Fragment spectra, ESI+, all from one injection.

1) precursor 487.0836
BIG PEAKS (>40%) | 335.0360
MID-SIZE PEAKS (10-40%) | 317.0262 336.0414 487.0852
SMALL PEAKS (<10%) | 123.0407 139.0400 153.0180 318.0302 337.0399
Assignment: Ion formula probably C21H20NaO12+. Eluted at 34 s.
Fragment ions: 487.0852 precursor; 335.0360 C13H12NaO9+; 317.0262 C13H10NaO8+

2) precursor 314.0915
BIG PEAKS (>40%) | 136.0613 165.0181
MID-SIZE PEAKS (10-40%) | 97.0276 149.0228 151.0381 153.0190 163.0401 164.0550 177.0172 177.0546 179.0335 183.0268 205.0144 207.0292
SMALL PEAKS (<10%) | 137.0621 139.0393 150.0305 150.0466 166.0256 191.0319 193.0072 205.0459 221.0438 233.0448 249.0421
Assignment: [M+H]+ of C11H15N5O4S; best candidate, uncertain: 5'-Deoxy-5'-(methylsulfinyl)adenosine, C[S+]([O-])CC1OC(n2cnc3c(N)ncnc32)C(O)C1O. Likely class: 5'-deoxyribonucleosides. This scan alone may not settle the call. Eluted at 22 s.
Candidates for C11H15N5O4S [M+H]+, with the chance of each: 0.67 5'-Deoxy-5'-(methylsulfinyl)adenosine, C[S+]([O-])CC1OC(n2cnc3c(N)ncnc32)C(O)C1O; 0.33 something else
Fragment ions: 249.0421 C10H9N4O2S+ loss of CH7NO2; 205.0144 C5H7N3O4S+•; 193.0072 C8H5N2O2S+; 183.0268 C6H5N3O4+•; 165.0181 C8H5O4+; 151.0381 C8H7O3+; 149.0228 C8H5O3+; 139.0393 C7H7O3+; 136.0613 C5H6N5+; 97.0276 C5H5O2+

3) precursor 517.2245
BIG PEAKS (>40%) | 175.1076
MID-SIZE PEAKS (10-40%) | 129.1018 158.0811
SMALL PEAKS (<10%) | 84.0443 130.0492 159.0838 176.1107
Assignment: Low-mass fragments fit 158.0811 C7H12NO3+, 130.0492 C5H8NO3+. Eluted at 18 s.

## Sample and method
Source given for the study: food metagenome
Mass spectrometer: maXis
Study design: Food and beverage samples (tea, coffee, tomato, meat, milk and yogurt) were profiled by untargeted LC-MS/MS as part of a FoodOmics class project. The design is mainly a survey of food types, with some time-course tomato samples.
Preparation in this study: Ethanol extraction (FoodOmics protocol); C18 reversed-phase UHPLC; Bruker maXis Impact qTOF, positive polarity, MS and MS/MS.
Extract: ethanol
Material: Green tea
Method: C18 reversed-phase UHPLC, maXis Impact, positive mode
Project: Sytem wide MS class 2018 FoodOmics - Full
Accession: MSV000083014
